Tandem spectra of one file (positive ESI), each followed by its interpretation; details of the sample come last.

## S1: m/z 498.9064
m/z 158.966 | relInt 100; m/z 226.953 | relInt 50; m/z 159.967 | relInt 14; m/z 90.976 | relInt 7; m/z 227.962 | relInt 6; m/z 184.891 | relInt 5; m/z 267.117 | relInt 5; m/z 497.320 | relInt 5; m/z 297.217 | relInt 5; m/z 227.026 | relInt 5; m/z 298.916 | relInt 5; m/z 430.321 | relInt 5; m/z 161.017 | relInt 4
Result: Reads as inorganic or metal-containing ion. RT = 39.5 min

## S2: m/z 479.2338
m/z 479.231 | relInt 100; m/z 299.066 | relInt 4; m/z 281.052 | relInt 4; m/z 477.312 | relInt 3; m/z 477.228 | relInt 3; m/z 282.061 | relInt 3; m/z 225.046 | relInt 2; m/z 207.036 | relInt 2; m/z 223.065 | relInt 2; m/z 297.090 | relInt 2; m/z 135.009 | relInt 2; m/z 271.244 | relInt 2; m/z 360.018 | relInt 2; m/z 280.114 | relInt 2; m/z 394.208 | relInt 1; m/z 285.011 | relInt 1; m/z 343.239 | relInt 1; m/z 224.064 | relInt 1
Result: Reads as siloxane background ion. A better scan would help confirm this. RT = 39.5 min

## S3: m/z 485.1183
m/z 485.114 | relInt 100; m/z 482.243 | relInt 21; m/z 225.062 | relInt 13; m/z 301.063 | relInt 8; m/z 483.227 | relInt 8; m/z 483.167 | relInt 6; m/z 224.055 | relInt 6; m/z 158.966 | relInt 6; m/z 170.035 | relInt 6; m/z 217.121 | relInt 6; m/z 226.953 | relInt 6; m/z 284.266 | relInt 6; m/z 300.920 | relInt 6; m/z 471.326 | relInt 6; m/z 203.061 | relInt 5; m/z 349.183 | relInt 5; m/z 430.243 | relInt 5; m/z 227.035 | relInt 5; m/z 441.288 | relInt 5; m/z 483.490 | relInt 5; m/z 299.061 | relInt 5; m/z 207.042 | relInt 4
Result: Tentative composition C23H21F3N2NaO3S+. Another ion of the same compound would help confirm this. RT = 39.4 min

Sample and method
Source: Pseudomonas aeruginosa
MS platform: maXis
Preparation in this study: Bacterial cultures extracted and analysed by LC-MS/MS on a Bruker maXis qTOF.
Sample: strain: PAO1 phzF2 transposon mutant; treatment: Pseudomonas quinolone signal; genotype: phzF2 transposon insertion mutant
Title: Paeruginosa PAO1 - PhzF2 metabolomics
